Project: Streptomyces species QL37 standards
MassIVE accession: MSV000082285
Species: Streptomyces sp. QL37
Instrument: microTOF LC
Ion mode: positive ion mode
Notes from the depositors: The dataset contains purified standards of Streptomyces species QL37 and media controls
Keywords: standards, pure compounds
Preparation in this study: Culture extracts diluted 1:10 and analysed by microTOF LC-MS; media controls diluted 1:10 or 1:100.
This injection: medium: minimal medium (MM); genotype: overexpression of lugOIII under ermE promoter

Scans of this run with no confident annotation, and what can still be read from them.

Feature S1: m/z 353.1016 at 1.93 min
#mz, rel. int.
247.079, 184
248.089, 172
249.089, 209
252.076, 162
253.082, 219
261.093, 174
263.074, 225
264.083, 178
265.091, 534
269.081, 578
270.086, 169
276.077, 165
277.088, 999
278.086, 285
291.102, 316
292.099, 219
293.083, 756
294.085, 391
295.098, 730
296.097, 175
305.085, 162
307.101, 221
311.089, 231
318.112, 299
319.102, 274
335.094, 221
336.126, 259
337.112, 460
Composition C20H17O6+; not identified further. This scan alone may not settle the call.

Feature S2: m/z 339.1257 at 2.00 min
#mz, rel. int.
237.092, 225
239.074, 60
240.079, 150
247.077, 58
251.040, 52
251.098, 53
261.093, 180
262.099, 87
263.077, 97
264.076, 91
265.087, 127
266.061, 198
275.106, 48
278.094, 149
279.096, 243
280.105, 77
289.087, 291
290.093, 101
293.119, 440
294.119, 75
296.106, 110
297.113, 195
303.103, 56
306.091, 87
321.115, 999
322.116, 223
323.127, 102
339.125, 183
Ion C20H19O5+, likely [M+H]+ of C20H18O5; structure open.
Structure candidates for C20H18O5 [M+H]+, most likely first: 0.04 COc1cccc2c1C1Oc3ccc4c(c3C2O1)C(=O)CC(C)(O)C4; 0.03 12-deoxo-12-hydroxy-8-O-methyltetrangomycin, COc1cccc2c1C(=O)c1ccc3c(c1C2O)C(=O)CC(C)(O)C3; 0.03 Donghaecyclinone A, COc1cccc2c1C1Oc3ccc4c(c3C2O1)C(=O)CC(C)C4O; 0.90 not listed
Fragment ions: 237.092 C16H13O2+; 247.077 C17H11O2+; 261.093 C18H13O2+; 265.087 C17H13O3+; 275.106 C19H15O2+; 289.087 C19H13O3+; 293.119 C19H17O3+; 297.113 C18H17O4+; 303.103 C20H15O3+; 321.115 C20H17O4+; 339.125 C20H19O5+ (precursor)

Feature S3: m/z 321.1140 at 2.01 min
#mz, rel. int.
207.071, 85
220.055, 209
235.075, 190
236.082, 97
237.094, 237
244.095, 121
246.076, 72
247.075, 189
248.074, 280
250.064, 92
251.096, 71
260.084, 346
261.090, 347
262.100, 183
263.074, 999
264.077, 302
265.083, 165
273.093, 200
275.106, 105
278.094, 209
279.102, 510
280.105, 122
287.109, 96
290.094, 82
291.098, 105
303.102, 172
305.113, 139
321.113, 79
Ion formula probably C20H17O4+. May be an in-source fragment.
Fragment ions: 235.075 C16H11O2+; 247.075 C17H11O2+; 261.090 C18H13O2+; 265.083 C17H13O3+; 273.093 C19H13O2+; 275.106 C19H15O2+; 279.102 C18H15O3+; 303.102 C20H15O3+; 321.113 C20H17O4+ (precursor)

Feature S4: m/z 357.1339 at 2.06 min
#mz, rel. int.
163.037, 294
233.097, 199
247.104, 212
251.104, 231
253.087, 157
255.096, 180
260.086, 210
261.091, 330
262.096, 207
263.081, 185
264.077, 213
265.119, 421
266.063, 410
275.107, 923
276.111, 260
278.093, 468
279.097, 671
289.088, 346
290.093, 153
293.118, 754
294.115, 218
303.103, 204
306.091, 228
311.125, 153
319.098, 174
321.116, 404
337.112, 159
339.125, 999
Ion C20H21O6+, likely [M+H]+ of C20H20O6; structure open.
Fragment ions: 233.097 C17H13O+; 251.104 C17H15O2+; 253.087 C16H13O3+; 261.091 C18H13O2+; 265.119 C18H17O2+; 275.107 C19H15O2+; 289.088 C19H13O3+; 293.118 C19H17O3+; 303.103 C20H15O3+; 311.125 C19H19O4+; 321.116 C20H17O4+; 339.125 C20H19O5+

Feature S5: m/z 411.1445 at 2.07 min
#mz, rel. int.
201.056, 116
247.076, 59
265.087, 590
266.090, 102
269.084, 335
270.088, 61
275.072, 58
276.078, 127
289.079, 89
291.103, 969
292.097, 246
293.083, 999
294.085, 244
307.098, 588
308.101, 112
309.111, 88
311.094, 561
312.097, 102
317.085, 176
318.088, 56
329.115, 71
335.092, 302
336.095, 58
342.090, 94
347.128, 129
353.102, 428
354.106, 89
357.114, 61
Ion C23H23O7+, likely [M+H]+ of C23H22O7; structure open.
Fragment ions: 201.056 C12H9O3+; 247.076 C17H11O2+; 265.087 C17H13O3+; 269.084 C16H13O4+; 275.072 C18H11O3+; 293.083 C18H13O4+; 307.098 C19H15O4+; 309.111 C19H17O4+; 311.094 C18H15O5+; 329.115 C22H17O3+; 335.092 C20H15O5+; 347.128 C22H19O4+; 353.102 C20H17O6+; 357.114 C23H17O4+

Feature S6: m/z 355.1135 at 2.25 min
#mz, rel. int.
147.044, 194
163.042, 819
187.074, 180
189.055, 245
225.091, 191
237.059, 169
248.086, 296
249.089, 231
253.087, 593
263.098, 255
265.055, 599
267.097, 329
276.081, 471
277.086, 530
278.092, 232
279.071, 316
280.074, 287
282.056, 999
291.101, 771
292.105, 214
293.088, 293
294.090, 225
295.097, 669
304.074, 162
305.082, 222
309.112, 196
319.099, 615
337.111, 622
Likely metal adduct ion.

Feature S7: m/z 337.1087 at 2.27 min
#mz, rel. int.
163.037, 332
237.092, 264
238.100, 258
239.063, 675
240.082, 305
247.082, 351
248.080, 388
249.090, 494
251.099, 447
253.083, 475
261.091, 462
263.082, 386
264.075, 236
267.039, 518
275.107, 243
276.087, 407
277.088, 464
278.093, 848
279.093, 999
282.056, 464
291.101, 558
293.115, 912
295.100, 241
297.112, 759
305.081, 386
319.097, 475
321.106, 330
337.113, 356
Ion C20H17O5+, likely [M+H]+ of C20H16O5; structure open.
Fragment ions: 237.092 C16H13O2+; 249.090 C17H13O2+; 253.083 C16H13O3+; 261.091 C18H13O2+; 275.107 C19H15O2+; 277.088 C18H13O3+; 293.115 C19H17O3+; 305.081 C19H13O4+; 319.097 C20H15O4+

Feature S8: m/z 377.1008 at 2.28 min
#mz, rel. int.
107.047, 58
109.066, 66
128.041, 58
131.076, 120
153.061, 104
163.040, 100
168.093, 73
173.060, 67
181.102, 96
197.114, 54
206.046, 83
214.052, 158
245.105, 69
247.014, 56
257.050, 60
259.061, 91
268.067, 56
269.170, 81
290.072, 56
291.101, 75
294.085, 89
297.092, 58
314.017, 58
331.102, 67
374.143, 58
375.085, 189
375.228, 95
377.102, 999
Composition C20H18NaO6+; not identified further. Another ion of the same compound would help confirm this.

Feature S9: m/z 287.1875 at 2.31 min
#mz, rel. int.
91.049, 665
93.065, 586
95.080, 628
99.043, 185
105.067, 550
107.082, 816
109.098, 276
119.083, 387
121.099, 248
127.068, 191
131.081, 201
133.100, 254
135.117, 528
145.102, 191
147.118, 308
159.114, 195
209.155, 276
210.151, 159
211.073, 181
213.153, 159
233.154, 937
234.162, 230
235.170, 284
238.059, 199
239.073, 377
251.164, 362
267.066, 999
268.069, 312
Neutral losses: 2 H2O to 251.164, 3 H2O to 233.154.

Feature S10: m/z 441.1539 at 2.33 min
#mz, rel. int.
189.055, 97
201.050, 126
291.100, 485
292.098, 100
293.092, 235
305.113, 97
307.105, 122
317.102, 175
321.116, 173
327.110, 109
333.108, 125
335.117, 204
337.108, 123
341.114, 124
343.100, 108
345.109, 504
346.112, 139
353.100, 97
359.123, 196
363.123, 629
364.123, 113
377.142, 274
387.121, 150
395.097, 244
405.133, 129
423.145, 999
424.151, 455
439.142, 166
Neutral losses: H2O to 423.145, 2 H2O to 405.133, 3 H2O to 387.121.

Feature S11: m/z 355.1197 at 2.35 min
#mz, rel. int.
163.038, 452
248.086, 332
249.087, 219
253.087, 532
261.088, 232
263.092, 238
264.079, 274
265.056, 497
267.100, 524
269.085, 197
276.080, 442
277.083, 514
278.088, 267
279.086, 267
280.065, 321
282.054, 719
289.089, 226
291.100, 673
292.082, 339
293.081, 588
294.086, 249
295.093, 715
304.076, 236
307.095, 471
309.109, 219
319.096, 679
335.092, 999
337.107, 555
Ion C20H19O6+, likely [M+H]+ of C20H18O6; structure open.
Fragment ions: 163.038 C9H7O3+; 253.087 C16H13O3+; 261.088 C18H13O2+; 263.092 C14H15O5+; 267.100 C17H15O3+; 277.083 C18H13O3+; 279.086 C14H15O6+; 289.089 C19H13O3+; 293.081 C18H13O4+; 295.093 C18H15O4+; 307.095 C19H15O4+; 309.109 C19H17O4+; 319.096 C20H15O4+; 337.107 C20H17O5+

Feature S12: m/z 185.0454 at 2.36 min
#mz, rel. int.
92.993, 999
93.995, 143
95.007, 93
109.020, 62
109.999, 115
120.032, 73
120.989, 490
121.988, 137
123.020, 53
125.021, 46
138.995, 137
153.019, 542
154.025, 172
Composition C8H9O5+; not identified further. This scan alone may not settle the call. Some main peaks are unassigned, so the spectrum may be mixed.

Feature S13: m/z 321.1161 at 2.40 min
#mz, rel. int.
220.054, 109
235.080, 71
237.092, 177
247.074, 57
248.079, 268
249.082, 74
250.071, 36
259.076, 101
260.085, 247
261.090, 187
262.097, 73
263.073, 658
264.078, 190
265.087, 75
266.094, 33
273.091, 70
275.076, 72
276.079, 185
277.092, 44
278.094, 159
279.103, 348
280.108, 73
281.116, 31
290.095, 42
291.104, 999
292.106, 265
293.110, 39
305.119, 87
Ion formula probably C20H17O4+. This scan alone may not settle the call.
Fragment ions: 237.092 C16H13O2+; 247.074 C17H11O2+; 259.076 C18H11O2+; 261.090 C18H13O2+; 263.073 C17H11O3+; 265.087 C17H13O3+; 273.091 C19H13O2+; 279.103 C18H15O3+

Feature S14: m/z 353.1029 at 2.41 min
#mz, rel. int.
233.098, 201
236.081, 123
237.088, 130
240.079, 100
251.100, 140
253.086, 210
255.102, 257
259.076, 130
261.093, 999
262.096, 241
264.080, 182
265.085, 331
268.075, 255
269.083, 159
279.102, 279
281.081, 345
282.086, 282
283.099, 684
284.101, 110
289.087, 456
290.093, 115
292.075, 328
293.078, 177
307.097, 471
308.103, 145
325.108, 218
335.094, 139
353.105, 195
Ion C20H17O6+, likely [M+H]+ of C20H16O6; structure open.
Structure candidates for C20H16O6 [M+H]+, most likely first: 0.08 COc1cccc2c1C(=O)c1c(O)cc3c(c1C2=O)C(=O)CC(C)(O)C3; 0.04 stemphyperylenol, O=C1CC(O)C2c3ccc(O)c4c3C(c3ccc(O)c1c32)C(O)CC4=O; 0.88 not listed
Fragment ions: 233.098 C17H13O+; 253.086 C16H13O3+; 255.102 C16H15O3+; 259.076 C18H11O2+; 261.093 C18H13O2+; 265.085 C17H13O3+; 269.083 C16H13O4+; 279.102 C18H15O3+; 281.081 C17H13O4+; 283.099 C17H15O4+; 289.087 C19H13O3+; 293.078 C18H13O4+; 307.097 C19H15O4+; 325.108 C19H17O5+; 335.094 C20H15O5+; 353.105 C20H17O6+ (precursor)

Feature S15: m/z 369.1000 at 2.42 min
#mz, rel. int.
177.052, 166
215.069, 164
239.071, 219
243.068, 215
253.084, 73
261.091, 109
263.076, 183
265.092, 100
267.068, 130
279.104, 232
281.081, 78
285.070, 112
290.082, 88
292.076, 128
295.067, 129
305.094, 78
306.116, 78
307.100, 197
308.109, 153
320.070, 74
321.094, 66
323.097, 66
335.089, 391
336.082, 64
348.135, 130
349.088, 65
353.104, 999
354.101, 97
Composition C20H17O7+; not identified further. This scan alone may not settle the call.

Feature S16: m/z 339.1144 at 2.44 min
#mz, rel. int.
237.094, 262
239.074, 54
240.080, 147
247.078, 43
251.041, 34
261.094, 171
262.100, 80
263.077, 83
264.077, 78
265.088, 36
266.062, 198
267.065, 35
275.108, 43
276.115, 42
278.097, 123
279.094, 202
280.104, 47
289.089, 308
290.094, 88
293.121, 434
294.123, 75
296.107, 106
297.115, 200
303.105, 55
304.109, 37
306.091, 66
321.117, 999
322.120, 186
Ion formula probably C20H17O5+. What was isolated is the M+2 isotope of that ion.

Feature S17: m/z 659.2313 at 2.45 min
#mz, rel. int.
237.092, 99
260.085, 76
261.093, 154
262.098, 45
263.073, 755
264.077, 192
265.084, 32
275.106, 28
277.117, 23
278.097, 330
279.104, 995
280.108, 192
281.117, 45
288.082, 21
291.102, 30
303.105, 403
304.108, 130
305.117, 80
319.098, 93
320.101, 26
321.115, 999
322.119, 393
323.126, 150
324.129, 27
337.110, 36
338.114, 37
Tentative formulas, best first: C40H35O9+ (score 0.12, explains 100%).

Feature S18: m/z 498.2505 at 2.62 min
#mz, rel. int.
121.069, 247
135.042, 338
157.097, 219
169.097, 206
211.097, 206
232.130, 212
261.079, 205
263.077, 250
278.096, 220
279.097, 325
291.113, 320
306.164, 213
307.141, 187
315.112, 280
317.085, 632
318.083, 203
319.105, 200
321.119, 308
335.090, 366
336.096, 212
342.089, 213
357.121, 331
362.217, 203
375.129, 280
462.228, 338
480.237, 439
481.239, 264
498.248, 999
Neutral losses: H2O to 480.237, 2 H2O to 462.228.

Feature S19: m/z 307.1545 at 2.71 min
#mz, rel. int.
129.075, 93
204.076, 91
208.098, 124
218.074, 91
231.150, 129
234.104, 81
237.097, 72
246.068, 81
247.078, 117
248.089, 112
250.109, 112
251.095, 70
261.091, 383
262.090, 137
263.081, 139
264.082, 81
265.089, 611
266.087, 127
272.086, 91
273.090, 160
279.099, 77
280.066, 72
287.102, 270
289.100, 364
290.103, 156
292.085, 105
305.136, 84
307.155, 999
Composition C15H24NaO5+; not identified further. Another ion of the same compound would help confirm this. Some main peaks are unassigned, so the spectrum may be mixed.
